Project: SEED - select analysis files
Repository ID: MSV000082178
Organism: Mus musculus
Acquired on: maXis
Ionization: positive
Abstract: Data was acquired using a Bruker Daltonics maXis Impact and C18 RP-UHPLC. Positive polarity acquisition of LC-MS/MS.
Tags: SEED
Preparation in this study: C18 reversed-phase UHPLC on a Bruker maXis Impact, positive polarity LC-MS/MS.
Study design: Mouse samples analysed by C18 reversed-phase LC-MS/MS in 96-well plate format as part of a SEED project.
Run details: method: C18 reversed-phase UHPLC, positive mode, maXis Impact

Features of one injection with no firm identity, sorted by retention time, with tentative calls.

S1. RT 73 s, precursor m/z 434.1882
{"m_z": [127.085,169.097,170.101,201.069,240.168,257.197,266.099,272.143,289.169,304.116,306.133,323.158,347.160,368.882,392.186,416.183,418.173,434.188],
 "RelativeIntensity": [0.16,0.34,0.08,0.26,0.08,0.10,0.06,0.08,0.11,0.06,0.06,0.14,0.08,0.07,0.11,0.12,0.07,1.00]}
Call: Best ion formula, uncertain: C17H32N5O4S2+.
Fragment ions: 434.188 C17H32N5O4S2+ (precursor) | 289.169 C12H25N4O2S+ (C5H7NO2S lost) | 272.143 C12H22N3O2S+ (C5H10N2O2S lost) | 266.099 C9H20N3O2S2+ (C8H12N2O2 lost) | 257.197 C12H25N4O2+ (C5H7NO2S2 lost) | 201.069 C8H13N2O2S+ | 169.097 C8H13N2O2+

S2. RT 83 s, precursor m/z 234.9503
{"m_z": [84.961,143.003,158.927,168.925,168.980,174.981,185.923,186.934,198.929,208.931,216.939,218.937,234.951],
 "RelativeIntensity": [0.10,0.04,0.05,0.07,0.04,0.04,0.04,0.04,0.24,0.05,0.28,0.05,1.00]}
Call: Likely inorganic or metal-containing ion.

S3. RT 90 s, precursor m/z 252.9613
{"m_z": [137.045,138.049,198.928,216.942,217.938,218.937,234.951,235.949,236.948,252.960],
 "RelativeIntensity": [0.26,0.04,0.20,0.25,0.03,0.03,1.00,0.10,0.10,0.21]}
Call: Likely inorganic or metal-containing ion.

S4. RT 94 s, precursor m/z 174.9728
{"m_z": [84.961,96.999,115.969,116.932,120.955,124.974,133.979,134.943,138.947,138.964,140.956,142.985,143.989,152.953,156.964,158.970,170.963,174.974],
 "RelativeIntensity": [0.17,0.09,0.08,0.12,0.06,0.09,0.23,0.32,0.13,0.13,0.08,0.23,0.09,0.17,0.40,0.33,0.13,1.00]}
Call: Likely inorganic or metal-containing ion.

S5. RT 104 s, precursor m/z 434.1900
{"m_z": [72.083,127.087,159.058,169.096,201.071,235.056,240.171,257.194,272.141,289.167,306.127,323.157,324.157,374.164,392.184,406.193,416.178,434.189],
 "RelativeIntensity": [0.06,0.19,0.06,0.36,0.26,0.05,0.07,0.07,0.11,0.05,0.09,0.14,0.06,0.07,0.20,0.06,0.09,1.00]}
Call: Ion C17H32N5O4S2+, likely [M+H]+ of C17H31N5O4S2; structure open.
Fragment ions: 434.189 C17H32N5O4S2+ (precursor) | 416.178 C17H30N5O3S2+ (H2O lost) | 406.193 C16H32N5O3S2+ (CO lost) | 323.157 C12H27N4O2S2+ (C5H5NO2 lost) | 306.127 C15H20N3O2S+ (C2H12N2O2S lost) | 240.171 C12H22N3O2+ (C5H10N2O2S2 lost) | 235.056 C8H15N2O2S2+ (C9H17N3O2 lost) | 169.096 C6H11N5O+• | 159.058 C6H11N2OS+ | 127.087 C6H11N2O+

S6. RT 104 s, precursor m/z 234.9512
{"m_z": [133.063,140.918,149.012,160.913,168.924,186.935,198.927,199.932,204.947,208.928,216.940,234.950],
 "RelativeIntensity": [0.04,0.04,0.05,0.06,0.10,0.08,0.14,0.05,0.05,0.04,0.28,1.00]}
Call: Likely inorganic or metal-containing ion.

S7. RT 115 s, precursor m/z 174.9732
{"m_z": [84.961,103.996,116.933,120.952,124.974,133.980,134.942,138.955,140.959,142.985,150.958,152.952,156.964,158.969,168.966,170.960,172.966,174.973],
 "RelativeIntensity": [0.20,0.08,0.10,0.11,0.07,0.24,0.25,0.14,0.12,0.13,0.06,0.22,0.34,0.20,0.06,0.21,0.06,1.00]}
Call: Likely inorganic or metal-containing ion.

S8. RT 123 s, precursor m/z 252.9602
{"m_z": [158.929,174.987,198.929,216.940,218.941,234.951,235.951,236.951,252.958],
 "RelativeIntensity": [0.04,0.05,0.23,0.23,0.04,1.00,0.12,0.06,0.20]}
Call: Likely inorganic or metal-containing ion.

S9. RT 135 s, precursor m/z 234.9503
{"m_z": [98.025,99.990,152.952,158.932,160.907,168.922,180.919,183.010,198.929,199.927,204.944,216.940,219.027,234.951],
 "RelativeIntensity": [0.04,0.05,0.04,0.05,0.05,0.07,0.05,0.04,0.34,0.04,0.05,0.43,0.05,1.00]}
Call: Likely inorganic or metal-containing ion.

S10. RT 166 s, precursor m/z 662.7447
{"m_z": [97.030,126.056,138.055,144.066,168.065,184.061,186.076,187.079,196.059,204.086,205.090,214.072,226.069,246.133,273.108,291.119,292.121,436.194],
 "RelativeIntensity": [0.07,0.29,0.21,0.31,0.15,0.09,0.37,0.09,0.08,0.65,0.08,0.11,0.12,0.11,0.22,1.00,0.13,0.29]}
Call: Fragments with one fitting formula: 168.065 C8H10NO3+, 144.066 C6H10NO3+, 138.055 C7H8NO2+.

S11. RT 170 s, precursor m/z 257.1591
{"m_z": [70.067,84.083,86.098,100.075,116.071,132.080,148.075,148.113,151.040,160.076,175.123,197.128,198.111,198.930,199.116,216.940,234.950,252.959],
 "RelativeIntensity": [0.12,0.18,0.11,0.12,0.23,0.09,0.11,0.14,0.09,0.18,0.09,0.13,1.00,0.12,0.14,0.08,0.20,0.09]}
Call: Fragments with one fitting formula: 116.071 C5H10NO2+.

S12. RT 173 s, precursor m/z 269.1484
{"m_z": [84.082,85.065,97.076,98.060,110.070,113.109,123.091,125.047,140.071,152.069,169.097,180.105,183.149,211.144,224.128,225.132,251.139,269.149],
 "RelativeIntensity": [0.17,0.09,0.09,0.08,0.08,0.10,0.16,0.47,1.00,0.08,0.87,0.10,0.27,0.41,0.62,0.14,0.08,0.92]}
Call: Precursor loses CH3NO to 224.128, C3H2O3 to 183.149, C6H10O4 to 123.091. Ranked ion formulas (unconfirmed): C13H21N2O4+ (score 0.89, explains 69%). If right, neutral C13H20N2O4, [M+H]+. Assuming C13H21N2O4+: main product ions: 251.139 C13H19N2O3+, 224.128 C12H18NO3+, 211.144 C11H19N2O2+, 183.149 C10H19N2O+, 169.097 C8H13N2O2+, 140.071 C7H10NO2+, 123.091 C7H11N2+, 98.060 C5H8NO+, 97.076 C5H9N2+, 85.065 C5H9O+.

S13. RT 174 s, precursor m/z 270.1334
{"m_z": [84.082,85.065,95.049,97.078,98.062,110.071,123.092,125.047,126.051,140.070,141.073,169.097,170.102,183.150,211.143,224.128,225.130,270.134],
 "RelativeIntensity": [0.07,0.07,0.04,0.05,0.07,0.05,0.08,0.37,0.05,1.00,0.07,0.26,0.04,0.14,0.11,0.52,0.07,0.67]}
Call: Precursor loses CH2O2 to 224.128. Ranked ion formulas (unconfirmed): C13H20NO5+ (score 0.83, explains 44%). If right, neutral C13H19NO5, [M+H]+. Assuming C13H20NO5+: assigned ions: 224.128 C12H18NO3+, 140.070 C7H10NO2+, 95.049 C6H7O+, 85.065 C5H9O+, 84.082 C5H10N+.

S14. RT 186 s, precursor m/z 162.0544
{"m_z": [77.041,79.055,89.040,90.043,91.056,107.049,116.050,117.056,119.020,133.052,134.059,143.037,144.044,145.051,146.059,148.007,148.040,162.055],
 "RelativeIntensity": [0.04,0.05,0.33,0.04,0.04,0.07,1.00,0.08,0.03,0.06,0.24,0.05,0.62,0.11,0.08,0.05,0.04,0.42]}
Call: Ion C9H8NO2+, likely [M+H]+ of C9H7NO2; structure open. This scan alone may not settle the call.
Candidates for C9H7NO2 [M+H]+, with the chance of each: 2,4-Quinolinediol, Oc1cc(O)c2ccccc2n1 (19%) | 2,8-Quinolinediol, O=c1ccc2cccc(O)c2[nH]1 (5%) | quinoline-2,6-diol, Oc1ccc2nc(O)ccc2c1 (4%) | 7-hydroxy-1H-quinolin-2-one, O=c1ccc2ccc(O)cc2[nH]1 (3%) | none of these (69%)
Fragment ions: 162.055 C9H8NO2+ (precursor) | 144.044 C9H6NO+ (H2O lost) | 134.059 C8H8NO+ (CO lost) | 116.050 C8H6N+ (CH2O2 lost) | 107.049 C7H7O+ (C2HNO lost) | 79.055 C6H7+ (C3HNO2 lost)

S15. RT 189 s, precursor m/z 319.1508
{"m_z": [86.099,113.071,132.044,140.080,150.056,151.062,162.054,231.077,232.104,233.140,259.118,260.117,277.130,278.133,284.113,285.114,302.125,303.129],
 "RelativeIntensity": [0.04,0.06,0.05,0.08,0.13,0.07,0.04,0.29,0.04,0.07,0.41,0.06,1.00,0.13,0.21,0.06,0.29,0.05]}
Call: Best ion formula, uncertain: C14H19N6O3+. This scan alone may not settle the call.
Fragment ions: 302.125 C14H16N5O3+ (NH3 lost) | 284.113 C14H14N5O2+ (H2O + NH3 lost) | 277.130 C13H17N4O3+ (CH2N2 lost) | 259.118 C13H15N4O2+ (CH4N2O lost) | 233.140 C12H17N4O+ (C2H2N2O2 lost) | 162.054 C9H8NO2+ (C5H11N5O lost) | 151.062 C6H7N4O+ (C8H12N2O2 lost) | 150.056 C8H8NO2+ (C6H11N5O lost) | 132.044 C8H6NO+ (C6H13N5O2 lost) | 113.071 C5H9N2O+

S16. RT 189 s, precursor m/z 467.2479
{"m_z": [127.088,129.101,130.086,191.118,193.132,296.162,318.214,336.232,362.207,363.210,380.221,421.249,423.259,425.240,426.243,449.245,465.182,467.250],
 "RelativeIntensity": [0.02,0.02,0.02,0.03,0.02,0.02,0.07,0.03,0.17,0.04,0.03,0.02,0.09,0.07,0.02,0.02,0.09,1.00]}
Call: Best ion formula, uncertain: C22H35N4O7+.
Candidates for C22H34N4O7 [M+H]+, with the chance of each: CC(=O)NC(CCCCN=c1ccn(CCCCC(NC(C)=O)C(=O)O)c(C)c1O)C(=O)O (23%) | none of these (77%)
Fragment ions: 467.250 C22H35N4O7+ (precursor) | 425.240 C20H33N4O6+ (C2H2O lost) | 423.259 C21H35N4O5+ (CO2 lost) | 362.207 C19H28N3O4+ (C3H7NO3 lost) | 336.232 C21H28N4+• | 296.162 C16H24O5+• | 191.118 C11H15N2O+ | 130.086 C6H12NO2+ | 129.101 C6H13N2O+

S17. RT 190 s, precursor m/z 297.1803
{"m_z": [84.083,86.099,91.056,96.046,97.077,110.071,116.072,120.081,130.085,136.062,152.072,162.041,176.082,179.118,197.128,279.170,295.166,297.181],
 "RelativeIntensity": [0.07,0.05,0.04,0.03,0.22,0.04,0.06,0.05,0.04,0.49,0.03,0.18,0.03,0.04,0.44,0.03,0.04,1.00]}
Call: Best ion formula, uncertain: C15H25N2O4+. This scan alone may not settle the call.

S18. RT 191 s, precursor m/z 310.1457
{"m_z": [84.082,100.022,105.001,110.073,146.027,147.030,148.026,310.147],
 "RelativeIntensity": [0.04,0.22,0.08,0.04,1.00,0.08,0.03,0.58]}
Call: Best ion formula, uncertain: C16H24NO3S+. This scan alone may not settle the call.
Candidates for C16H23NO3S [M+H]+, with the chance of each: CCC(C)(C)c1ccc(OCC2NC(C(=O)O)CS2)cc1 (18%) | Cc1ccc(C(C)(C)C)c(OCC2NC(C(=O)O)CS2)c1 (3%) | none of these (79%)
Fragment ions: 310.147 C16H24NO3S+ (precursor) | 146.027 C5H8NO2S+ (C11H16O lost) | 105.001 C3H5O2S+ | 100.022 C4H6NS+

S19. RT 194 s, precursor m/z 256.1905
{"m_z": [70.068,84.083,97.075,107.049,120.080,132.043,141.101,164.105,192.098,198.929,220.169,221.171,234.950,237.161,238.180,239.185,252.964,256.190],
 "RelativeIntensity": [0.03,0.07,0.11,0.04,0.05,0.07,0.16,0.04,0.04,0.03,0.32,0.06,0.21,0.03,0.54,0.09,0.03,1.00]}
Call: Best ion formula, uncertain: C14H26NO3+.
Fragment ions: 256.190 C14H26NO3+ (precursor) | 238.180 C14H24NO2+ (H2O lost) | 220.169 C14H22NO+ (2 H2O lost) | 120.080 C8H10N+ (C6H16O3 lost) | 107.049 C7H7O+ (C7H19NO2 lost)

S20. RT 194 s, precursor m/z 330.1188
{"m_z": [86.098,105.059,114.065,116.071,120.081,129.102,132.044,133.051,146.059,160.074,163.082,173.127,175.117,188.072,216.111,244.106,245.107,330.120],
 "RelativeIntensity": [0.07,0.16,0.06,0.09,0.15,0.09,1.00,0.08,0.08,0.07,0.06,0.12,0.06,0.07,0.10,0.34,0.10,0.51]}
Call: Fragments with one fitting formula: 129.102 C6H13N2O+, 120.081 C8H10N+, 116.071 C5H10NO2+.

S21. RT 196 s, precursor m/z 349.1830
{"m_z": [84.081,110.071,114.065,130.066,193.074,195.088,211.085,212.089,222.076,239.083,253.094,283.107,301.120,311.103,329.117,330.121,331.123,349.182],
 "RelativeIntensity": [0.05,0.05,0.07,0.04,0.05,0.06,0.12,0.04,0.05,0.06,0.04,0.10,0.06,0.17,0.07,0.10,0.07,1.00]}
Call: Fragments with one fitting formula: 130.066 C9H8N+, 110.071 C5H8N3+, 84.081 C5H10N+.

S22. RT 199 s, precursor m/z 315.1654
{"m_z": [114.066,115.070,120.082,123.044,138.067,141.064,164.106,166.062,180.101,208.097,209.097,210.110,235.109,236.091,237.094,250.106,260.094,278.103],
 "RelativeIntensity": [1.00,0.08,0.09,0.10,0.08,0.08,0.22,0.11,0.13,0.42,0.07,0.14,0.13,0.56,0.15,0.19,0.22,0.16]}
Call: Fragments with one fitting formula: 114.066 C4H8N3O+.

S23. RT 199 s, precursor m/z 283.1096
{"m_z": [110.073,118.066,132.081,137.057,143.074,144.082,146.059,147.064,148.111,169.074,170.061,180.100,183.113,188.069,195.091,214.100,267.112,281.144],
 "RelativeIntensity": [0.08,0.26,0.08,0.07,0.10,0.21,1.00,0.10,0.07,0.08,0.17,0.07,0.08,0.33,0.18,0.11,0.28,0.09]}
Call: Fragments with one fitting formula: 148.111 C10H14N+, 132.081 C9H10N+.

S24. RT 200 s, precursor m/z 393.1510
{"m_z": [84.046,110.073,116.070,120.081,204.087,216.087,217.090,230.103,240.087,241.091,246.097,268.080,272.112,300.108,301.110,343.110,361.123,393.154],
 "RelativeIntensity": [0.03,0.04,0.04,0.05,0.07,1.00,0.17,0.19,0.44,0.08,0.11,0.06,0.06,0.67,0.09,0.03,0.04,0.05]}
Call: [M+H]+ of C16H20N6O6; best candidate, uncertain: COC(=O)NC(C(=O)OC)C(O)Cc1c(C)nc2n(C)c3nc[nH]c3c(=O)n12.
Candidates for C16H20N6O6 [M+H]+, with the chance of each: COC(=O)NC(C(=O)OC)C(O)Cc1c(C)nc2n(C)c3nc[nH]c3c(=O)n12 (64%) | COC(=O)NC(CC(O)c1c(C)nc2n(C)c3nc[nH]c3c(=O)n12)C(=O)OC (in silico) (3%) | none of these (33%)
Fragment ions: 393.154 C16H21N6O6+ (precursor) | 300.108 C14H14N5O3+ (C2H7NO3 lost) | 246.097 C10H16NO6+ (C6H5N5 lost) | 204.087 C8H14NO5+ (C8H7N5O lost) | 120.081 C8H10N+ | 116.070 C5H10NO2+

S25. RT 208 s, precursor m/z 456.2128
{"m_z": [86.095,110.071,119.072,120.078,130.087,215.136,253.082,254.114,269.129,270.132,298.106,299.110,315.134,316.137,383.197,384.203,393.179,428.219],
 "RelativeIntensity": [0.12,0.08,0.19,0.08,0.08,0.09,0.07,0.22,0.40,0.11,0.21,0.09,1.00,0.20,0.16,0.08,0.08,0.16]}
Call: Tentatively Renieramide, CC(C)CC1NC(=O)C(N)Cc2ccc(O)c(c2)Oc2ccc(cc2)CC(C(=O)O)NC1=O or a related isomer (C24H29N3O6, [M+H]+).
Candidates for C24H29N3O6 [M+H]+, with the chance of each: Renieramide, CC(C)CC1NC(=O)C(N)Cc2ccc(O)c(c2)Oc2ccc(cc2)CC(C(=O)O)NC1=O (35%) | CCC(C)C1NC(=O)C(N)Cc2ccc(O)c(c2)Oc2ccc(cc2)CC(C(=O)O)NC1=O (in silico) (7%) | none of these (58%)
Fragment ions: 428.219 C23H30N3O5+ (CO lost) | 383.197 C22H27N2O4+ (C2H3NO2 lost) | 315.134 C17H19N2O4+ (C7H11NO2 lost) | 298.106 C17H16NO4+ (C7H14N2O2 lost) | 269.129 C16H17N2O2+ (C8H13NO4 lost) | 254.114 C11H16N3O4+ | 253.082 C11H13N2O5+ | 130.087 C6H12NO2+ | 110.071 C5H8N3+ | 86.095 C5H12N+
